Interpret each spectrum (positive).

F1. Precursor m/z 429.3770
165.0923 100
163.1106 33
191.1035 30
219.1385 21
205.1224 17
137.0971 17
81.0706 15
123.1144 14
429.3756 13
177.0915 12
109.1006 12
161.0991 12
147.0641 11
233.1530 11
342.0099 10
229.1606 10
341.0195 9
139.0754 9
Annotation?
Composition C29H49O2+; not identified further. Eluted at 465 s.

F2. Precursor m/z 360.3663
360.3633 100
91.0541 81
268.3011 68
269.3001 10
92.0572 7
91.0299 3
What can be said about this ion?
[M]+ of C25H46N; a weak lead is Cetalkonium, CCCCCCCCCCCCCCCC[N+](C)(C)Cc1ccccc1 or something close to it. Likely class: Benzene and substituted derivatives. This scan alone may not settle the call. (p = 0.60). Eluted at 460 s.
Peak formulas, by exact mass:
m/z 91.0541 C7H7+
m/z 360.3633 C25H46N+ (precursor)
Structure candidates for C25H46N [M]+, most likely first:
Cetalkonium, CCCCCCCCCCCCCCCC[N+](C)(C)Cc1ccccc1: 0.60
benzyl(trihexyl)azanium, CCCCCC[N+](CCCCCC)(CCCCCC)Cc1ccccc1: 0.03
benzyl-ethyl-methyl-pentadecylazanium, CCCCCCCCCCCCCCC[N+](C)(CC)Cc1ccccc1: 0.03
not listed: 0.34

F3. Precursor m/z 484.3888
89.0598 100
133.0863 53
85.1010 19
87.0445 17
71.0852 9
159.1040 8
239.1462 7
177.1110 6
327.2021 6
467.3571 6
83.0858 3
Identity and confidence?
[M+NH4]+ of C24H50O8; a weak lead is CCCCCCCCCCOCCOCCOCCOCCOCCOCCOCCO or something close to it. Likely class: Organooxygen compounds. (p = 0.53). Eluted at 447 s.
Peak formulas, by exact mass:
m/z 71.0852 C5H11+
m/z 85.1010 C6H13+
m/z 87.0445 C4H7O2+
m/z 89.0598 C4H9O2+
m/z 133.0863 C6H13O3+
m/z 177.1110 C8H17O4+
m/z 467.3571 C24H51O8+ (loss of NH3)
Structure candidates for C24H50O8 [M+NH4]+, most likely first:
CCCCCCCCCCOCCOCCOCCOCCOCCOCCOCCO: 0.44
not listed: 0.56

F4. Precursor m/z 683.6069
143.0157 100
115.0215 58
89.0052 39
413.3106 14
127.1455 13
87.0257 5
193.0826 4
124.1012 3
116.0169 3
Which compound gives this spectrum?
Ion C42H83O4S+, likely [M+H]+ of C42H82O4S; structure open. (p = 0.75). Eluted at 464 s.
Peak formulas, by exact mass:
m/z 87.0257 C4H7S+
m/z 89.0052 C3H5OS+
m/z 115.0215 C5H7OS+
m/z 143.0157 C6H7O2S+
Structure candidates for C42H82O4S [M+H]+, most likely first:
octadecyl 3-(3-octadecoxy-3-oxopropyl)sulfanylpropanoate, CCCCCCCCCCCCCCCCCCOC(=O)CCSCCC(=O)OCCCCCCCCCCCCCCCCCC: 0.45
CC(C)CCCCCCCCCCCCCCCOC(=O)CCSCCC(=O)OCCCCCCCCCCCCCCCC(C)C: 0.04
not listed: 0.51

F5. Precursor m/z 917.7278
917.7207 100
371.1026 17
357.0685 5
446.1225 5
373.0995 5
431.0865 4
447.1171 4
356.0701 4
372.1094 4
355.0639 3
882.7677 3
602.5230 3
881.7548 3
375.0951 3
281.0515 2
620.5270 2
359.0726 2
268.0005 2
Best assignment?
Ion formula probably C57H98NaO7+. Another ion of the same compound would help confirm this. Eluted at 443 s.

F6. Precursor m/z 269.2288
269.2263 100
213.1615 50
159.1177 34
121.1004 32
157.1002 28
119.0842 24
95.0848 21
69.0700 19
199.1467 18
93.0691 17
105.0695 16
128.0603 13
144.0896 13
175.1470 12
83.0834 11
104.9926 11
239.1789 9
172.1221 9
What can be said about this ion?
Composition C20H29+; not identified further. Eluted at 428 s.

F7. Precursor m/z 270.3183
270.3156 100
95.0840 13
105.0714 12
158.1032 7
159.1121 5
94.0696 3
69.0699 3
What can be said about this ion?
Ion formula probably C18H40N+. Eluted at 455 s.

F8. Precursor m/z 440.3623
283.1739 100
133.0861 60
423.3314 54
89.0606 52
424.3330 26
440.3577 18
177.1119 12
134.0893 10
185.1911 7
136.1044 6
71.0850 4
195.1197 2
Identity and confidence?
[M+NH4]+ of C22H46O7; a weak lead is CCCCCCCCCCOCCOCCOCCOCCOCCOCCO or something close to it. Likely class: Organooxygen compounds. (p = 0.51). Eluted at 470 s.
Peak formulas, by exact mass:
m/z 71.0850 C5H11+
m/z 133.0861 C6H13O3+
m/z 177.1119 C8H17O4+
m/z 283.1739 C12H27O7+
m/z 423.3314 C22H47O7+ (loss of NH3)
m/z 440.3577 C22H50NO7+ (precursor)
Structure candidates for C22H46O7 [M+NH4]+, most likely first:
CCCCCCCCCCOCCOCCOCCOCCOCCOCCO: 0.42
CCCCCCCCC(C)OCCOCCOCCOCCOCCOCCO (in silico): 0.05
CCCCCC(CCC)COCCOCCOCCOCCOCCOCCO: 0.05
not listed: 0.48

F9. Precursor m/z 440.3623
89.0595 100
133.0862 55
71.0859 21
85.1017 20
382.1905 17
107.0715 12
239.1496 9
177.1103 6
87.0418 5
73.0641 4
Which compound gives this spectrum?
[M+NH4]+ of C22H46O7; a weak lead is CCCCCCCCCCOCCOCCOCCOCCOCCOCCO or something close to it. Likely class: Organooxygen compounds. (p = 0.61). Eluted at 438 s.
Peak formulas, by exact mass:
m/z 71.0859 C5H11+
m/z 73.0641 C4H9O+
m/z 85.1017 C6H13+
m/z 89.0595 C4H9O2+
m/z 133.0862 C6H13O3+
Structure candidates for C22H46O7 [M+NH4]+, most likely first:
CCCCCCCCCCOCCOCCOCCOCCOCCOCCO: 0.61
CC(C)CCCCCCCOCCOCCOCCOCCOCCOCCO: 0.06
not listed: 0.33

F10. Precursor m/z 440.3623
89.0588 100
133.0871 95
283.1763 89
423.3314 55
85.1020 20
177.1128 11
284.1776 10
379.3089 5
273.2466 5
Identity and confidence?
Composition C22H50NO7+; not identified further. This scan alone may not settle the call. Eluted at 454 s.

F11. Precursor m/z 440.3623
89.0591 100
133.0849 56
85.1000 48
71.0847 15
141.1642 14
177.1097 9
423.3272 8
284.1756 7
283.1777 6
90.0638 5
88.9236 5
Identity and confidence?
[M+NH4]+ of C22H46O7; a weak lead is CCCCCCCCCCOCCOCCOCCOCCOCCOCCO or something close to it. Likely class: Organooxygen compounds. (p = 0.51). Eluted at 470 s.
Peak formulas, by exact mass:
m/z 71.0847 C5H11+
m/z 89.0591 C4H9O2+
m/z 133.0849 C6H13O3+
m/z 141.1642 C10H21+
Structure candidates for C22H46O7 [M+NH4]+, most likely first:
CCCCCCCCCCOCCOCCOCCOCCOCCOCCO: 0.27
CC(C)CCCCCCCOCCOCCOCCOCCOCCOCCO: 0.06
not listed: 0.67

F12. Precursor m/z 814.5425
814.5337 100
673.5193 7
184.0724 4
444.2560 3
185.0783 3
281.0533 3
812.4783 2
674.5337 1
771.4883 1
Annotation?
Ion formula probably C45H78NNaO8P+. (p = 0.72). Eluted at 392 s.
Peak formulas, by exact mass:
m/z 185.0783 C7H14NaO4+
m/z 281.0533 C11H15NaO5P+
m/z 673.5193 C41H72NO4P+•
m/z 814.5337 C45H78NNaO8P+ (precursor)

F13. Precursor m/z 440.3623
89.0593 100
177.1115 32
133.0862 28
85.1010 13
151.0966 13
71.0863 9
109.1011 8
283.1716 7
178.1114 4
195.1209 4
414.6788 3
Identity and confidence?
[M+NH4]+ of C22H46O7; a weak lead is CCCCCCCCCCOCCOCCOCCOCCOCCOCCO or something close to it. Likely class: Organooxygen compounds. (p = 0.60). Eluted at 454 s.
Peak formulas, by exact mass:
m/z 71.0863 C5H11+
m/z 85.1010 C6H13+
m/z 89.0593 C4H9O2+
m/z 109.1011 C8H13+
m/z 133.0862 C6H13O3+
m/z 151.0966 C6H15O4+
m/z 177.1115 C8H17O4+
Structure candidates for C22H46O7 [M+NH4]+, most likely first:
CCCCCCCCCCOCCOCCOCCOCCOCCOCCO: 0.60
CC(C)CCCCCCCOCCOCCOCCOCCOCCOCCO: 0.06
not listed: 0.34

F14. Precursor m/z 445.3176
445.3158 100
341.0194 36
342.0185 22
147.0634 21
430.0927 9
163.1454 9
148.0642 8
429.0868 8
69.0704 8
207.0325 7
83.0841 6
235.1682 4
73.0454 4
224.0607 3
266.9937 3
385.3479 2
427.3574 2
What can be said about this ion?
Likely siloxane background ion. This scan alone may not settle the call. (p = 0.93). Eluted at 472 s.

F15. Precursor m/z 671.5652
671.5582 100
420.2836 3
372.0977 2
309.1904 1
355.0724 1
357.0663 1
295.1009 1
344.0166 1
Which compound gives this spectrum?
Ion formula probably C41H76NaO5+. This scan alone may not settle the call. Eluted at 433 s.

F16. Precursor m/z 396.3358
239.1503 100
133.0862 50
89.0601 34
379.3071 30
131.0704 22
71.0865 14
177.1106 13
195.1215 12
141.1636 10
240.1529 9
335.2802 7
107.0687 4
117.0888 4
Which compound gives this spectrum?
Composition C20H46NO6+; not identified further. This scan alone may not settle the call. Eluted at 467 s.

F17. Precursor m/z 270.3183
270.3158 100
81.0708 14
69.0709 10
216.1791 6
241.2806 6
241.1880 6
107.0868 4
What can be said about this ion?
Ion formula probably C18H40N+. Eluted at 471 s.

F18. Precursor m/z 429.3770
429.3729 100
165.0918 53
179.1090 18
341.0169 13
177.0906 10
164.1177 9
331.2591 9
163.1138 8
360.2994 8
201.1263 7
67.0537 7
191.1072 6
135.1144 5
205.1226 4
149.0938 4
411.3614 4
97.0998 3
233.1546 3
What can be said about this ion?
Ion formula probably C29H49O2+. Eluted at 465 s.

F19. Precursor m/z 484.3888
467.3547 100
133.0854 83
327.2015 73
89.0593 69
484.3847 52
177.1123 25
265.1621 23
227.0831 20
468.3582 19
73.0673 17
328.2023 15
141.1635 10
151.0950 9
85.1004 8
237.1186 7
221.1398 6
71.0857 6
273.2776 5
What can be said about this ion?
Ion C24H54NO8+, likely [M+NH4]+ of C24H50O8; structure open. Likely class: Organooxygen compounds. This scan alone may not settle the call. (p = 0.88). Eluted at 447 s.
Peak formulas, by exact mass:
m/z 71.0857 C5H11+
m/z 85.1004 C6H13+
m/z 89.0593 C4H9O2+
m/z 133.0854 C6H13O3+
m/z 141.1635 C10H21+
m/z 177.1123 C8H17O4+
m/z 273.2776 C17H37O2+
m/z 327.2015 C14H31O8+
m/z 484.3847 C24H54NO8+ (precursor)
Structure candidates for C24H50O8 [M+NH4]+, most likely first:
CCCCCCCCCCOCCOCCOCCOCCOCCOCCOCCO: 0.25
CCCCCC(CCC)COCCOCCOCCOCCOCCOCCOCCO: 0.04
CCCCCCCCC(C)OCCOCCOCCOCCOCCOCCOCCO (in silico): 0.04
not listed: 0.67

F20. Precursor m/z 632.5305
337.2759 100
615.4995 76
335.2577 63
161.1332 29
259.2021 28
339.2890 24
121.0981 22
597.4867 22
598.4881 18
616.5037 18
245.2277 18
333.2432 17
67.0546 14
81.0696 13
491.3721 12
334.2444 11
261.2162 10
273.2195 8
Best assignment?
Composition C39H70NO5+; not identified further. Eluted at 388 s.

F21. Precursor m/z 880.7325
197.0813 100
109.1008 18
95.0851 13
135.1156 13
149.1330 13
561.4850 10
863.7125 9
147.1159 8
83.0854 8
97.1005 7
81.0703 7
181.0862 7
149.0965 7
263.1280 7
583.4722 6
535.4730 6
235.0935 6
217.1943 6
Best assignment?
By mass alone: 109.1008 C8H13+, 97.1005 C7H13+, 95.0851 C7H11+, 83.0854 C6H11+. Eluted at 458 s.

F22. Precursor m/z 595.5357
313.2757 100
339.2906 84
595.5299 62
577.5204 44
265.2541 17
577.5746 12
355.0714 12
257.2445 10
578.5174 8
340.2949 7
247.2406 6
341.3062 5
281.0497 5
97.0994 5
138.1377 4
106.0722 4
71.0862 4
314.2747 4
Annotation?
Composition C37H71O5+; not identified further. This scan alone may not settle the call. Eluted at 420 s.

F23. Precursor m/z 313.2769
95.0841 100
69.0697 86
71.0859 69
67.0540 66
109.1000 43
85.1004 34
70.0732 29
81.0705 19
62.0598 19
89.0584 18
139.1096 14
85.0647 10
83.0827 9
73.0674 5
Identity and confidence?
Ion C19H37O3+, likely [M+H]+ of C19H36O3; structure open. This scan alone may not settle the call. (p = 0.76). Eluted at 421 s.
Peak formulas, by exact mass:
m/z 67.0540 C5H7+
m/z 69.0697 C5H9+
m/z 71.0859 C5H11+
m/z 81.0705 C6H9+
m/z 85.0647 C5H9O+
m/z 85.1004 C6H13+
m/z 109.1000 C8H13+
Structure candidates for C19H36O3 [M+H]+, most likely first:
10-oxo-nonadecanoic acid, CCCCCCCCCC(=O)CCCCCCCCC(=O)O: 0.11
not listed: 0.89

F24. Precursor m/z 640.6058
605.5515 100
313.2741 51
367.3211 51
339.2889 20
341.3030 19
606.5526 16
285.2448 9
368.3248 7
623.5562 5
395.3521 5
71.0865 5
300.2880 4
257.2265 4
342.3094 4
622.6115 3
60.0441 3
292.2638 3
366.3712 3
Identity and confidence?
Ion formula probably C41H79NNaO2+. Another ion of the same compound would help confirm this. Eluted at 426 s.

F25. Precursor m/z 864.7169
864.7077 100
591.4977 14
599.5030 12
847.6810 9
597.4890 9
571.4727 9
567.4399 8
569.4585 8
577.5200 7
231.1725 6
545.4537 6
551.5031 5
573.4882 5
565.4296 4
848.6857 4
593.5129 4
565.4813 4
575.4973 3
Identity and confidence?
Ion formula probably C55H94NO6+. Likely class: Glycerolipids. (p = 0.89). Eluted at 446 s.
Peak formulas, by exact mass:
m/z 545.4537 C35H61O4+
m/z 551.5031 C35H67O4+
m/z 565.4813 C35H65O5+
m/z 567.4399 C37H59O4+
m/z 571.4727 C40H61NO+•
m/z 573.4882 C40H63NO+•
m/z 577.5200 C40H67NO+•
m/z 591.4977 C37H67O5+
m/z 593.5129 C37H69O5+
m/z 599.5030 C39H67O4+
m/z 847.6810 C55H91O6+ (loss of NH3)
m/z 864.7077 C55H94NO6+ (precursor)

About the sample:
Mass spectrometer: 6560 Q-TOF LC/MS
Study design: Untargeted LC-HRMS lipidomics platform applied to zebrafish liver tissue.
Run type: pooled QC
Title: Lipidomics of zebrafish liver tissues
Keywords: lipidomics
